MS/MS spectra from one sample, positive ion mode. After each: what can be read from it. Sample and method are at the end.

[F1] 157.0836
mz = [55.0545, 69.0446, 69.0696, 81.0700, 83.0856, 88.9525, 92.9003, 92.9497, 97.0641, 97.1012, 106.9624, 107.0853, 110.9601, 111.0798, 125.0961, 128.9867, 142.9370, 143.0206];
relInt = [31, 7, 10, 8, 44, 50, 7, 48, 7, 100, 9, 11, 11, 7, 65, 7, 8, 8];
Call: Formula: undetermined. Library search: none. Retention time: 430 s.

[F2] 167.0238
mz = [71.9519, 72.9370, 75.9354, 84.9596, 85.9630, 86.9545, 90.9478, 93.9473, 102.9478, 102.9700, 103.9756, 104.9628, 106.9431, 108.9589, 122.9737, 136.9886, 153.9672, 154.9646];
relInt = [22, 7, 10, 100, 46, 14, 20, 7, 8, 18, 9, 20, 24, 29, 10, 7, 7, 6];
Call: Likely inorganic or metal-containing ion. Retention time: 432 s.

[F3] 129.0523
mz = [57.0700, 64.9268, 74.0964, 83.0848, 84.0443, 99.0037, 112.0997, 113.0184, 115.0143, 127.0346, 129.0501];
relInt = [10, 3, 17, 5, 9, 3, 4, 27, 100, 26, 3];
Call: Reads as magnesium adduct ion (MgC6H10Na+). Retention time: 429 s.

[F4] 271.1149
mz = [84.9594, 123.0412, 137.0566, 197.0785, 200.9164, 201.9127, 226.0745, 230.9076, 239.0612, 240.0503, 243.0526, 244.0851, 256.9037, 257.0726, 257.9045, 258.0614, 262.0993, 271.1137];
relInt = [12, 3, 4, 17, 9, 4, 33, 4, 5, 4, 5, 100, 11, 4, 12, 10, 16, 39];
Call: Tentative composition C11H20NaO6+. The call may need more than this one scan. Much of the strong signal is not assigned to this ion. Retention time: 428 s.

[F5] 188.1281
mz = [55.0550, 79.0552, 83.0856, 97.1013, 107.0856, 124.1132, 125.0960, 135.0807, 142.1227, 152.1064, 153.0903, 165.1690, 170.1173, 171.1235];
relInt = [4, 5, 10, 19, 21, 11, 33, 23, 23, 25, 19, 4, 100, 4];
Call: [M+H]+ of C9H17NO3; best candidate, uncertain: 9-amino-9-oxononanoic acid, NC(=O)CCCCCCCC(=O)O. Likely class: Fatty Acyls. Retention time: 433 s.
Chance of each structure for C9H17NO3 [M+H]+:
  9-amino-9-oxononanoic acid, NC(=O)CCCCCCCC(=O)O (0.52)
  8-amino-7-oxononanoic acid, CC(N)C(=O)CCCCCC(=O)O (0.07)
  8-amino-2-methyl-8-oxooctanoic acid, CC(CCCCCC(N)=O)C(=O)O (0.05)
  something else (0.36)
Peaks:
  170.1173 C9H16NO2+ loss of H2O
  153.0903 C9H13O2+ loss of H2O + NH3
  152.1064 C9H14NO+ loss of 2 H2O
  142.1227 C8H16NO+ loss of CH2O2
  135.0807 C9H11O+ loss of 2 H2O + NH3
  125.0960 C8H13O+ loss of CH5NO2
  107.0856 C8H11+ loss of CH7NO3
  97.1013 C7H13+ loss of C2H5NO3
  83.0856 C6H11+ loss of C3H7NO3

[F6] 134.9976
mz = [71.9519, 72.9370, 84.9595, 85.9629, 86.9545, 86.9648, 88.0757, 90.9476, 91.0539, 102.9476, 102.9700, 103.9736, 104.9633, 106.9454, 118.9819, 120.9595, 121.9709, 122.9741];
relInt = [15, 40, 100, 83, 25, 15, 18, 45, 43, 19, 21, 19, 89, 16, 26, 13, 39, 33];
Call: Likely inorganic or metal-containing ion. Retention time: 427 s.

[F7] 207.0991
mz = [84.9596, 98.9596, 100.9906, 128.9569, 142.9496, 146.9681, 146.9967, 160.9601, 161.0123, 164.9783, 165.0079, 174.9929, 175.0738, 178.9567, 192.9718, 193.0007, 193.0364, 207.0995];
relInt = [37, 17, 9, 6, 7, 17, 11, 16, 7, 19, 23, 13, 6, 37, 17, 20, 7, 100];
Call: Composition C10H16NaO3+; not identified further. This ion alone may not settle the call. Much of the strong signal is not assigned to this ion. Retention time: 428 s.

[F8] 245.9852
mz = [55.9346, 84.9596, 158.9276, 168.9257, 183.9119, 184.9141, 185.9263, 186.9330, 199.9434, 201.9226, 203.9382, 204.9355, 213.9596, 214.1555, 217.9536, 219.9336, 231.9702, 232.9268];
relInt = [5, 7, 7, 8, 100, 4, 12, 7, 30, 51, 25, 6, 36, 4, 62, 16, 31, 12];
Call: Likely inorganic or metal-containing ion. Retention time: 428 s.

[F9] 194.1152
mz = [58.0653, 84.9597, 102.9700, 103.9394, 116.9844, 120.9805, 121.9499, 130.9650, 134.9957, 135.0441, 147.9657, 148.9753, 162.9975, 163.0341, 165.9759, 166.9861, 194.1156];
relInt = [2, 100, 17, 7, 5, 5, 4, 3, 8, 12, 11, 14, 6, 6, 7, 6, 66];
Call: Composition C9H17NNaO2+; not identified further. This ion alone may not settle the call. Much of the strong signal is not assigned to this ion. Retention time: 432 s.

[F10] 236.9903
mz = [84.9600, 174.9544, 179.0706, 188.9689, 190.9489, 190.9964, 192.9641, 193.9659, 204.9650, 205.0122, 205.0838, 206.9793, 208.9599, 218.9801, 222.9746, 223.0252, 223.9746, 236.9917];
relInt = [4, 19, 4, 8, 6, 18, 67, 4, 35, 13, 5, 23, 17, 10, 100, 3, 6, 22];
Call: Likely inorganic or metal-containing ion. Retention time: 430 s.

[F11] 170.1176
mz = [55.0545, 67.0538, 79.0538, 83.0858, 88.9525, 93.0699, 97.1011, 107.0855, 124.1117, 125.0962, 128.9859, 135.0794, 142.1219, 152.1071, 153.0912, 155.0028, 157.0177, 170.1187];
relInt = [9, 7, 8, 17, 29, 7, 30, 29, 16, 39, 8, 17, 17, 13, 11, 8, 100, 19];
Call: Tentative composition C9H16NO2+. May be an in-source fragment. Retention time: 433 s.
Peaks:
  170.1187 precursor
  153.0912 C9H13O2+ loss of NH3
  152.1071 C9H14NO+ loss of H2O
  142.1219 C8H16NO+ loss of CO
  135.0794 C9H11O+ loss of H2O + NH3
  125.0962 C8H13O+ loss of CH3NO
  124.1117 C8H14N+ loss of CH2O2
  107.0855 C8H11+ loss of CH5NO2
  97.1011 C7H13+ loss of C2H3NO2
  93.0699 C7H9+ loss of C2H7NO2
  83.0858 C6H11+ loss of C3H5NO2
  79.0538 C6H7+ loss of C3H9NO2
  67.0538 C5H7+ loss of C4H9NO2
  55.0545 C4H7+ loss of C5H9NO2

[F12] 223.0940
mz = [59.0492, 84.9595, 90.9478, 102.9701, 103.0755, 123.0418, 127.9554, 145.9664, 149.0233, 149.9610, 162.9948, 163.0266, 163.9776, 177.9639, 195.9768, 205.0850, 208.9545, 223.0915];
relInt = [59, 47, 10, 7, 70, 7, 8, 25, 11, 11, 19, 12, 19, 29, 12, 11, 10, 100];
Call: Formula: undetermined. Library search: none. Retention time: 428 s.

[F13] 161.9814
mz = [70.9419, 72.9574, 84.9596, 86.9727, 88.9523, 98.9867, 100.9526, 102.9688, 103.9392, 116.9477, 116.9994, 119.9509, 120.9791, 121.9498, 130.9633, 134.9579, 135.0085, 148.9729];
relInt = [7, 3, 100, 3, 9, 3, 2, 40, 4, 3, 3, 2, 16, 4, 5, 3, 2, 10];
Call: Likely inorganic or metal-containing ion. Retention time: 427 s.

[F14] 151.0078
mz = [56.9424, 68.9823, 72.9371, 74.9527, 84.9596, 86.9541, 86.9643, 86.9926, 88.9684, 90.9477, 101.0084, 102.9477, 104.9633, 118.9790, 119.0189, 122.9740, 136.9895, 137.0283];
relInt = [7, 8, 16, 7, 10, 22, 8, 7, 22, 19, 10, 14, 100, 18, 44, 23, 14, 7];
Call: Likely inorganic or metal-containing ion. Retention time: 430 s.

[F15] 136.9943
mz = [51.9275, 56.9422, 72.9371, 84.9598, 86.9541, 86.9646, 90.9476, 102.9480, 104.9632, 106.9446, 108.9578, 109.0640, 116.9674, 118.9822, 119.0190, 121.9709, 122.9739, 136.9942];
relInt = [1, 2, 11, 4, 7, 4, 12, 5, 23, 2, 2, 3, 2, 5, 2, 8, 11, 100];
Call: Likely inorganic or metal-containing ion. Retention time: 427 s.

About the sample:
Sample origin: Mus musculus
MS platform: Q Exactive HF
Study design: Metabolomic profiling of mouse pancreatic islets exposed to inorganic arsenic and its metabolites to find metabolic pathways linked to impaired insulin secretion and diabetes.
Material: pancreatic islets
Project: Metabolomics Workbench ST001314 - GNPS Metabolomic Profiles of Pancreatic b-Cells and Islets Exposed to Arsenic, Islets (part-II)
